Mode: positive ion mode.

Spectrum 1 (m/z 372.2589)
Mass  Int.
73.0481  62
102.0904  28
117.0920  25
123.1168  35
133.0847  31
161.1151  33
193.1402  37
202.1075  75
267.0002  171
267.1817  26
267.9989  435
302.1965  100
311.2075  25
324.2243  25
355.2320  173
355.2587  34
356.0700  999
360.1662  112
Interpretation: Tentative composition C16H38NO8+. This ion alone may not settle the call. Some main peaks are unassigned, so the spectrum may be mixed. RT = 13.1 min

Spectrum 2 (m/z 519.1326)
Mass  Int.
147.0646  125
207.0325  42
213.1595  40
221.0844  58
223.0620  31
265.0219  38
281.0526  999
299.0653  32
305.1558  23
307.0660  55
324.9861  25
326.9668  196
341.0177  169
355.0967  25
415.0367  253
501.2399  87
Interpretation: Reads as siloxane background ion. RT = 13.1 min

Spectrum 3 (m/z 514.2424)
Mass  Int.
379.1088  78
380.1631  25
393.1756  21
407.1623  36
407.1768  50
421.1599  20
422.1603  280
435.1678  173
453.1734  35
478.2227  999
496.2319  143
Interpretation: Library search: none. No formula scored well. Precursor loses H2O to 496.2319, 2 H2O to 478.2227. RT = 13.2 min

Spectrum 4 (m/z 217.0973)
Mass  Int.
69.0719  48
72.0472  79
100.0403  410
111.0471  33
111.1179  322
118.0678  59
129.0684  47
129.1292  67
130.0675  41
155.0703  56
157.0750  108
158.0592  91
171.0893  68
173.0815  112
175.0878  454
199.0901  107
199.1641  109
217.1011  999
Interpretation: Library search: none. No formula scored well. Precursor loses C2H2O to 175.0878, C2H4O2 to 157.0750. Small ions: 100.0403 C4H6NO2+. RT = 13.2 min

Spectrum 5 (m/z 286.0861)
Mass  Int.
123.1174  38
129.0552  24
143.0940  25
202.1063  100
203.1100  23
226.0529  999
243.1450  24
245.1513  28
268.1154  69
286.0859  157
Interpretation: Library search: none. Candidate ion formulas, none certain: C11H16N3O4S+ 0.14. RT = 13.2 min

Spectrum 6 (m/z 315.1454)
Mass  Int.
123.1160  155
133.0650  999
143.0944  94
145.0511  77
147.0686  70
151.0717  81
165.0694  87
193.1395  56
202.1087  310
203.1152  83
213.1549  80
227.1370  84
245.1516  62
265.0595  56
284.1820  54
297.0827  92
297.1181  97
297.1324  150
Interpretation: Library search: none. Candidate ion formulas, none certain: C16H19N4O3+ 0.45. RT = 13.2 min

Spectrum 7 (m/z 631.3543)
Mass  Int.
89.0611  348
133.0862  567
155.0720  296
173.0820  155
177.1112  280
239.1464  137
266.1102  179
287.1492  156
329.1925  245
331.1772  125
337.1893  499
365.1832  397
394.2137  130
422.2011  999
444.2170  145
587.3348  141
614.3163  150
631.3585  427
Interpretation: Tentative composition C28H55O15+. A better scan would help confirm this. RT = 13.2 min.
Annotated peaks: m/z 631.3585 C28H55O15+ (precursor) | m/z 365.1832 C16H29O9+ | m/z 337.1893 C15H29O8+ | m/z 331.1772 C16H27O7+ | m/z 329.1925 C24H25O+ | m/z 287.1492 C14H23O6+ | m/z 177.1112 C8H17O4+ | m/z 173.0820 C8H13O4+ | m/z 155.0720 C8H11O3+ | m/z 133.0862 C6H13O3+ | m/z 89.0611 C4H9O2+

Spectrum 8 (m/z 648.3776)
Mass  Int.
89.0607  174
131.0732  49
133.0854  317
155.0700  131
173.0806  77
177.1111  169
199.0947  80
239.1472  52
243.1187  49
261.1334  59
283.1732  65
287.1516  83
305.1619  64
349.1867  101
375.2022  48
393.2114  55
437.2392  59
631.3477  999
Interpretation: Likely formula C28H54O15 ([M+NH4]+, ion C28H58NO15+). RT = 13.3 min

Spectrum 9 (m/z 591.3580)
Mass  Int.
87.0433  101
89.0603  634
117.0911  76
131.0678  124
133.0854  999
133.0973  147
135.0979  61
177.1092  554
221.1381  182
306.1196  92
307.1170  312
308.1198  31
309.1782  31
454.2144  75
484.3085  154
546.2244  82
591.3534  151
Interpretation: Likely HO-PEG13-OH, OCCOCCOCCOCCOCCOCCOCCOCCOCCOCCOCCOCCOCCO (C26H54O14, [M+H]+). Class: Organooxygen compounds. RT = 13.3 min.
Possible structures for C26H54O14 [M+H]+ (probability): HO-PEG13-OH, OCCOCCOCCOCCOCCOCCOCCOCCOCCOCCOCCOCCOCCO 88% | something else 12%
Annotated peaks: m/z 591.3534 C26H55O14+ (precursor) | m/z 307.1170 C16H19O6+ | m/z 221.1381 C10H21O5+ (piece *CCOCCOCCOCCOCCO) | m/z 133.0854 C6H13O3+ (piece *CCOCCOCCO) | m/z 117.0911 C6H13O2+ | m/z 89.0603 C4H9O2+ (piece *CCOCCO) | m/z 87.0433 C4H7O2+

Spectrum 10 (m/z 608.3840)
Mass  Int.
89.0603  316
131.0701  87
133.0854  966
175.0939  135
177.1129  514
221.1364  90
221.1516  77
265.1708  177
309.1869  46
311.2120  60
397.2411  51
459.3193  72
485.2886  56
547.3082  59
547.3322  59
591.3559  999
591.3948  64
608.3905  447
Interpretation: Likely HO-PEG13-OH, OCCOCCOCCOCCOCCOCCOCCOCCOCCOCCOCCOCCOCCO (C26H54O14, [M+NH4]+). Class: Organooxygen compounds. RT = 13.3 min.
Possible structures for C26H54O14 [M+NH4]+ (probability): HO-PEG13-OH, OCCOCCOCCOCCOCCOCCOCCOCCOCCOCCOCCOCCOCCO 83% | something else 17%
Annotated peaks: m/z 608.3905 C26H58NO14+ (precursor) | m/z 591.3559 C26H55O14+ | m/z 547.3322 C24H51O13+ (piece *OCCOCCOCCOCCOCCOCCOCCOCCOCCOCCOCCOCCO) | m/z 309.1869 C21H25O2+ | m/z 221.1516 C14H21O2+ | m/z 221.1364 C10H21O5+ (piece *CCOCCOCCOCCOCCO) | m/z 177.1129 C8H17O4+ (piece *CCOCCOCCOCCO) | m/z 133.0854 C6H13O3+ (piece *CCOCCOCCO) | m/z 131.0701 C6H11O3+ | m/z 89.0603 C4H9O2+ (piece *CCOCCO)

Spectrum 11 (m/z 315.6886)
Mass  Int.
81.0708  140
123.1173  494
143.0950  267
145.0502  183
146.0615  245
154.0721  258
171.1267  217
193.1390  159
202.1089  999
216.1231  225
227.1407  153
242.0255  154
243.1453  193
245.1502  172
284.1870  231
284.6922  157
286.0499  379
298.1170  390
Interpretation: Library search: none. No formula scored well. Small ions: 81.0708 C6H9+. RT = 13.3 min

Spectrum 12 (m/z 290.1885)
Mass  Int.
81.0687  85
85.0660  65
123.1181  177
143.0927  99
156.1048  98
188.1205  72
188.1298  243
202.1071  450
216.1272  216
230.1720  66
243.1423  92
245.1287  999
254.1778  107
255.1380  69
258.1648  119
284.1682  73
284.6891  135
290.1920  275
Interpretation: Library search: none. No formula scored well. Precursor loses CH4O to 258.1648. Small ions: 123.1181 C9H15+. RT = 13.4 min

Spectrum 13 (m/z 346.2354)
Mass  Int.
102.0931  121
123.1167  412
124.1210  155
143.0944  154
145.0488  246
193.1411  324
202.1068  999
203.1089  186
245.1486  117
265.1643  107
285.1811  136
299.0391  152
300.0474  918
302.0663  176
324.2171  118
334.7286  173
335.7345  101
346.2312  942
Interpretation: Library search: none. No formula scored well. Small ions: 102.0931 C5H12NO+. RT = 13.4 min

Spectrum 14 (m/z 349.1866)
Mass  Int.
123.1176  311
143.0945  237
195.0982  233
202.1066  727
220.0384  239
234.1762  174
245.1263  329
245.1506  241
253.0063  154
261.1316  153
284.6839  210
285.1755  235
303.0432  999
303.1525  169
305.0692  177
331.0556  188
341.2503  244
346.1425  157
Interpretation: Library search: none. No formula scored well. Small ions: 123.1176 C9H15+. RT = 13.4 min

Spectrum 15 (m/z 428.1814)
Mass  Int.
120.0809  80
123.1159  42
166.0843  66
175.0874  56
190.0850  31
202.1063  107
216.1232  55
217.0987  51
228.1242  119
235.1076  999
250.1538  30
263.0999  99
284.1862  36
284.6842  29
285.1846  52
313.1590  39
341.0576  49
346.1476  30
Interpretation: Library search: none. Candidate ion formulas, none certain: C22H26N3O6+ 0.33. RT = 13.5 min

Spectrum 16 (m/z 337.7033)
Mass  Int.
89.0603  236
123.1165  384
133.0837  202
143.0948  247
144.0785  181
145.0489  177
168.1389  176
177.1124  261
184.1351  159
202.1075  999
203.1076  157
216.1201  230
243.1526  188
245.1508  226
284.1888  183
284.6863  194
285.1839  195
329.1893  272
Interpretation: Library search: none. No formula scored well. Small ions: 89.0603 C4H9O2+. RT = 13.5 min

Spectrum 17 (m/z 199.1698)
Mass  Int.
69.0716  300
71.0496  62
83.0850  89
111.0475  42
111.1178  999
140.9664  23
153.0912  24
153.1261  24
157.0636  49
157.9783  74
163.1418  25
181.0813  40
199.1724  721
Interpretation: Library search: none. No formula scored well. Small ions: 111.1178 C8H15+, 83.0850 C6H11+. RT = 13.5 min

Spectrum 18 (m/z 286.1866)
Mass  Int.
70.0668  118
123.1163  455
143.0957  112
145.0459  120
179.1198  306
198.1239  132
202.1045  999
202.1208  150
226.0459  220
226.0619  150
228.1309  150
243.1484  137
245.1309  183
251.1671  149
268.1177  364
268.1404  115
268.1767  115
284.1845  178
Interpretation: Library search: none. No formula scored well. Precursor loses H2O to 268.1767. Small ions: 70.0668 C4H8N+. RT = 13.5 min

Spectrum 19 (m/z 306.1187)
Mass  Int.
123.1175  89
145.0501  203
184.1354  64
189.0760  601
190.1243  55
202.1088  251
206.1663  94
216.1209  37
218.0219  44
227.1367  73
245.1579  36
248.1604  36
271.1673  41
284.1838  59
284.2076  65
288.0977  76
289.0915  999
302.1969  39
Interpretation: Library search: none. Candidate ion formulas, none certain: C12H20NO8+ 0.69. Top candidate: [M+NH4]+ of C12H16O8. Under C12H20NO8+: fragments: 289.0915 C12H17O8+, 202.1088 C9H16NO4+, 189.0760 C8H13O5+, 145.0501 C6H9O4+, 123.1175 C9H15+. Precursor loses NH3 to 289.0915. RT = 13.5 min

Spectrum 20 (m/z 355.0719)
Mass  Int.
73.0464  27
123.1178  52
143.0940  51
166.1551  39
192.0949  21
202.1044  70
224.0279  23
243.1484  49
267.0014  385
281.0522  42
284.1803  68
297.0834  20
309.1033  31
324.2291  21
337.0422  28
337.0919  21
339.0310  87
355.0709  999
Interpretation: Reads as siloxane background ion. A better scan would help confirm this. RT = 13.6 min

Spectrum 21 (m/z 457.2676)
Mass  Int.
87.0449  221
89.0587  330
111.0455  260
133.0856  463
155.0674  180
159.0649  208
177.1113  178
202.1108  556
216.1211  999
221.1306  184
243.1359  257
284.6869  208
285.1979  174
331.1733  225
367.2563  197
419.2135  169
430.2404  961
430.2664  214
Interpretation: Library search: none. No formula scored well. Small ions: 111.0455 C6H7O2+, 89.0587 C4H9O2+, 87.0449 C4H7O2+. RT = 13.6 min

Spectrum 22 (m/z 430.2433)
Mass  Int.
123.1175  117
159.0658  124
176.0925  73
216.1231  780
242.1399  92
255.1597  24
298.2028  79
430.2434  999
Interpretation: Likely COC(=O)CCC(=O)OCCN1C(C)(C)CC(OC(=O)CCC(=O)OC)CC1(C)C (C21H35NO8, [M+H]+). Class: Carboxylic acids and derivatives. RT = 13.6 min.
Possible structures for C21H35NO8 [M+H]+ (probability): COC(=O)CCC(=O)OCCN1C(C)(C)CC(OC(=O)CCC(=O)OC)CC1(C)C 76% | something else 24%
Annotated peaks: m/z 430.2434 C21H36NO8+ (precursor) | m/z 298.2028 C16H28NO4+ | m/z 242.1399 C12H20NO4+ | m/z 216.1231 C10H18NO4+ | m/z 176.0925 C7H14NO4+ | m/z 159.0658 C7H11O4+ (piece *CCOC(=O)CCC(=O)OC) | m/z 123.1175 C9H15+

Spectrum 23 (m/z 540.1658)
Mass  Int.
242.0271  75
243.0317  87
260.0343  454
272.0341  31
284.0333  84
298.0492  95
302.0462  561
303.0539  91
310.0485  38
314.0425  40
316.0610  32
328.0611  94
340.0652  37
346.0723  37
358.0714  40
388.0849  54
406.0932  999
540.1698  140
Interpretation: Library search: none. Candidate ion formulas, none certain: C26H31NNaO8S+ 0.12. RT = 13.6 min

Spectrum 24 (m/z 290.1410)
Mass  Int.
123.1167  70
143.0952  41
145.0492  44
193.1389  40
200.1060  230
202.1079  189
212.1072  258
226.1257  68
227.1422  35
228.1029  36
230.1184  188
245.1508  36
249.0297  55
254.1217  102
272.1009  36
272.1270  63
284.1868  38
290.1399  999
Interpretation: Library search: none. Candidate ion formulas, none certain: C16H20NO4+ 0.48. Precursor loses 2 H2O to 254.1217, C2H4O2 to 230.1184, CH2O2 + H2O to 226.1257. RT = 13.6 min

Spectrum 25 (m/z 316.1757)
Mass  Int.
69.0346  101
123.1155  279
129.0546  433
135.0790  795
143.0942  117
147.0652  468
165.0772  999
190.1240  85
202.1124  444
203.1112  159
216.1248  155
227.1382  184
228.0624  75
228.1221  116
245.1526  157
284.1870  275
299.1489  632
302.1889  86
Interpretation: Likely formula C15H22O6 ([M+NH4]+, ion C15H26NO6+). RT = 13.6 min.
Possible structures for C15H22O6 [M+NH4]+ (probability): Cc1ccc(C2OC(CO)C(O)C(C(O)CO)O2)cc1C 18% | Cc1ccc(C2OCC(O)C(C(O)C(O)CO)O2)c(C)c1 5% | something else 77%
Annotated peaks: m/z 299.1489 C15H23O6+ | m/z 228.1221 C11H18NO4+ | m/z 216.1248 C10H18NO4+ | m/z 190.1240 C12H16NO+ | m/z 165.0772 C6H13O5+ | m/z 147.0652 C6H11O4+ | m/z 135.0790 C9H11O+ | m/z 129.0546 C6H9O3+ | m/z 123.1155 C9H15+ | m/z 69.0346 C4H5O+

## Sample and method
Species: Aspergillus sydowii
Acquired on: TripleTOF 5600
Strain: EXF-12860
Time: 4 days
Method: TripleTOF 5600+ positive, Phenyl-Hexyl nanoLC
Material: culture supernatant
Treatment: 1 M NaCl (optimal)
Dataset: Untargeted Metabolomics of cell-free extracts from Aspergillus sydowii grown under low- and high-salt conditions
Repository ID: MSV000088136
